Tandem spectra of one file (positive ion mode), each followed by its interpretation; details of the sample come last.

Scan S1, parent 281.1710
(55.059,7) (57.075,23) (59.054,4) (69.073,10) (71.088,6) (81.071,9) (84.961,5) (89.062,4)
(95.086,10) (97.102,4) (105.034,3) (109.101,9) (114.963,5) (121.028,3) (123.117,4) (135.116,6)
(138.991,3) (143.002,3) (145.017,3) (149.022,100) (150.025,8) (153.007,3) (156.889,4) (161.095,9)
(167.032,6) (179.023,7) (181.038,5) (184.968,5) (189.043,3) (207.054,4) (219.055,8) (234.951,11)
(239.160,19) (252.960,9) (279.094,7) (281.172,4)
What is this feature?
Ion formula probably C14H26NaO4+. This ion alone may not settle the call. Estimated probability 0.69. Eluted at 8.9 min.
Peak assignments: 95.086: C7H11+; 109.101: C8H13+; 123.117: C9H15+; 167.032: C6H8NaO4+; 239.160: C12H24NaO3+ (C2H2O lost); 281.172: precursor

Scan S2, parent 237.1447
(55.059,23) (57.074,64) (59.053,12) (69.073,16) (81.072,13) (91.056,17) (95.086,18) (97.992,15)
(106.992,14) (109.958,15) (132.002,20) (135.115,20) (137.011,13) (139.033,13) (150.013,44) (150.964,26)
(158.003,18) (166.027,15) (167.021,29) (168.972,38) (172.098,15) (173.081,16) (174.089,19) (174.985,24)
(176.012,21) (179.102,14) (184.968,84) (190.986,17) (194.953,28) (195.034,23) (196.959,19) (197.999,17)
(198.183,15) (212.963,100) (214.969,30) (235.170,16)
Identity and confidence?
Formula: undetermined. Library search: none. Eluted at 8.0 min.

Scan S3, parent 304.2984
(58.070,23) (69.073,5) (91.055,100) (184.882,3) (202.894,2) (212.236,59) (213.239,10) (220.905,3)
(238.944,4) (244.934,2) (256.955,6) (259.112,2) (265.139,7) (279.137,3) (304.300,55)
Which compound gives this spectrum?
Ion formula C21H38N+; adduct and structure open. A better scan would help confirm this. Estimated probability 0.98. Eluted at 8.2 min.
Peak assignments: 91.055: C7H7+; 304.300: precursor

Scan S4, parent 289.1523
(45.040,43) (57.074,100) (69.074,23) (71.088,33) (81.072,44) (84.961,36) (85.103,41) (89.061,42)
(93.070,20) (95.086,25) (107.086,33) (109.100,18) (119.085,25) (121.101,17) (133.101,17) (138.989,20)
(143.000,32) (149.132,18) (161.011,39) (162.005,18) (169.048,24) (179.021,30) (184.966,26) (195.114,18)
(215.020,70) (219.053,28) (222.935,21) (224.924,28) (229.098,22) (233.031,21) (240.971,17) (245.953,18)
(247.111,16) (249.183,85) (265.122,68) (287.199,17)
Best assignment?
Ion formula C12H27NaO4P+; adduct and structure open. This ion alone may not settle the call. Some main peaks are unassigned, so the spectrum may be mixed. Eluted at 8.5 min.

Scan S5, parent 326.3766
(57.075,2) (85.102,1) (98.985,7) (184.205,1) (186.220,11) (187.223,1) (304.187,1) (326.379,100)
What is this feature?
Ion formula C22H48N+; adduct and structure open. A better scan would help confirm this. Eluted at 8.9 min.

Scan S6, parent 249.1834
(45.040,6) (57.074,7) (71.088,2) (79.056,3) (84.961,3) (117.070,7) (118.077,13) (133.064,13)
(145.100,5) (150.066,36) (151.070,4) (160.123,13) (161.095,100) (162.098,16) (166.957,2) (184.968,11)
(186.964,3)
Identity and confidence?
Ion formula probably C16H25O2+. A better scan would help confirm this. Eluted at 8.6 min.

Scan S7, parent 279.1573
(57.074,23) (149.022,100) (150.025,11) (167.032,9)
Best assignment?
Ion formula C16H23O4+; adduct and structure open. A better scan would help confirm this. Eluted at 9.1 min.

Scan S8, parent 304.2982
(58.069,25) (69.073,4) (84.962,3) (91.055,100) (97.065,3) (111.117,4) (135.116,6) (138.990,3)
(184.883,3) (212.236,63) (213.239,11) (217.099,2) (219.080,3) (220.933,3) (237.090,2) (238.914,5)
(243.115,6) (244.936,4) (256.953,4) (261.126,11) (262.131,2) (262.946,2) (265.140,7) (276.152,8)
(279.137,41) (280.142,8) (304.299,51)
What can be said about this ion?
Ion formula C21H38N+; adduct and structure open. Eluted at 8.2 min.

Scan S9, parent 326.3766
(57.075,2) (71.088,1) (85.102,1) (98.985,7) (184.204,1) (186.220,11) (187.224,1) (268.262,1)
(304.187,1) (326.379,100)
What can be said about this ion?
Ion formula C22H48N+; adduct and structure open. A better scan would help confirm this. Eluted at 9.0 min.

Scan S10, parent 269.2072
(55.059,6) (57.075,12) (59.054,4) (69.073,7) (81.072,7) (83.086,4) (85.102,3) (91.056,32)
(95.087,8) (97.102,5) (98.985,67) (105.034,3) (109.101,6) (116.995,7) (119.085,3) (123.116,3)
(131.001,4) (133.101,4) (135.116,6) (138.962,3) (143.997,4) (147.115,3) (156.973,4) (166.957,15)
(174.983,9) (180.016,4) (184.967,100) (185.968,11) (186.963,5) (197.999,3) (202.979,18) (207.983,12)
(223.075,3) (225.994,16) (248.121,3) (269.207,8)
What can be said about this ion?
Low-mass fragments fit 95.087 C7H11+. Formula: undetermined. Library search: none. Eluted at 8.4 min.

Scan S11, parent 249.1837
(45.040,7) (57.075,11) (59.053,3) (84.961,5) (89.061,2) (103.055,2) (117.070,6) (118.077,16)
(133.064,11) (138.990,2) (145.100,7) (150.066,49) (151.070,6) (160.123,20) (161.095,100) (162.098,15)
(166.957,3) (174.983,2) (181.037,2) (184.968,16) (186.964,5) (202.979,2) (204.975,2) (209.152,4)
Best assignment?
Ion formula probably C16H25O2+. A better scan would help confirm this. Eluted at 8.6 min.

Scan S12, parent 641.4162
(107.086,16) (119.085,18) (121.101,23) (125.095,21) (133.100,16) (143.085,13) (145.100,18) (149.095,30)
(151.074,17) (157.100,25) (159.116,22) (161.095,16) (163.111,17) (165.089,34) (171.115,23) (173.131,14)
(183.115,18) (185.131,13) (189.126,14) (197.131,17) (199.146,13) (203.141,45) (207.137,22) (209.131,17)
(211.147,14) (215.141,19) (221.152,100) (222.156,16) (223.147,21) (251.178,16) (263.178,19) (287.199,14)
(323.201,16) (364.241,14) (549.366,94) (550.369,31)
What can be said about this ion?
Low-mass fragments fit 119.085 C9H11+, 107.086 C8H11+. Formula: undetermined. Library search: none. Eluted at 8.7 min.

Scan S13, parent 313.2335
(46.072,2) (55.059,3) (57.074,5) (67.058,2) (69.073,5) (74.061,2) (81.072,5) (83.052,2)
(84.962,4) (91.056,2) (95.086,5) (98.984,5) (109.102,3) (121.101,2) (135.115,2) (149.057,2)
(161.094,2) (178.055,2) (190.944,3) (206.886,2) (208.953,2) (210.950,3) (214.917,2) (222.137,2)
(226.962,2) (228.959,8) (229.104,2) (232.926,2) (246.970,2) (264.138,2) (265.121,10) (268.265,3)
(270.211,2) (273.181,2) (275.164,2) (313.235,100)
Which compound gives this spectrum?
Low-mass fragments fit 109.102 C8H13+, 95.086 C7H11+, 74.061 C3H8NO+. Formula: undetermined. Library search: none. Eluted at 8.4 min.

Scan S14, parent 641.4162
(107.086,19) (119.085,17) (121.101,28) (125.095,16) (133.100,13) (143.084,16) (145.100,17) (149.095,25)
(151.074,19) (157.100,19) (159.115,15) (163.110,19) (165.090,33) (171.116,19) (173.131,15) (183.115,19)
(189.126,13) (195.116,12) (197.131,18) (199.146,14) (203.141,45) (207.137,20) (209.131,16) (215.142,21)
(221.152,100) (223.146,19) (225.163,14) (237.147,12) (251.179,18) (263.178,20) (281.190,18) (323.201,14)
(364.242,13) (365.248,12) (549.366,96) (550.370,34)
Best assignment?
Low-mass fragments fit 121.101 C9H13+, 119.085 C9H11+, 107.086 C8H11+. Formula: undetermined. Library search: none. Eluted at 8.7 min.

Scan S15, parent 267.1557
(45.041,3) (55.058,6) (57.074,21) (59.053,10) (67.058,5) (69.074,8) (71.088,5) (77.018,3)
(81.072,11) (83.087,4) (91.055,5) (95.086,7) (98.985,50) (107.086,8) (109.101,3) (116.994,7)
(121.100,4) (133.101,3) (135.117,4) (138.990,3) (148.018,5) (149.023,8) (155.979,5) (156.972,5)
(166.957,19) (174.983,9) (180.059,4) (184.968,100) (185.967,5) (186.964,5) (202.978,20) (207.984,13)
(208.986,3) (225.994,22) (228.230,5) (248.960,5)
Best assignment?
Ion formula probably C13H24NaO4+. This ion alone may not settle the call. Some main peaks are unassigned, so the spectrum may be mixed. Eluted at 8.7 min.

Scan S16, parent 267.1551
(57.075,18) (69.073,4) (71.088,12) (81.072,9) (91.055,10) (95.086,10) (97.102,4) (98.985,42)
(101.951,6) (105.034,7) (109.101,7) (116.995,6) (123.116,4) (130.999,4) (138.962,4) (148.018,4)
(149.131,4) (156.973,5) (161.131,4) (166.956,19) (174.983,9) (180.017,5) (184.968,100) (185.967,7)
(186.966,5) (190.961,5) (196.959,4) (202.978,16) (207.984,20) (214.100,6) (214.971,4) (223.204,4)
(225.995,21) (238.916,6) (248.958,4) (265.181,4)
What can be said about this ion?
Ion formula C13H24NaO4+; adduct and structure open. This ion alone may not settle the call. Some main peaks are unassigned, so the spectrum may be mixed. Eluted at 8.7 min.

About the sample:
Sample origin: Taonia atomaria
MS platform: LCMS-qTOF
Study design: Surface metabolites of the brown alga Taonia atomaria were extracted by a brief methanol dip as part of the EMBRC-France EMPREINTES project.
Preparation in this study: Algal surface extracted for 5 s in methanol; analysed by LC-qTOF mass spectrometry.
Sample metadata: material: algal surface extract; extract: methanol, 5 s surface dip
Data set: Taonia atomaria EMPREINTES project
Tags: Seaweed Surface Metabolomics
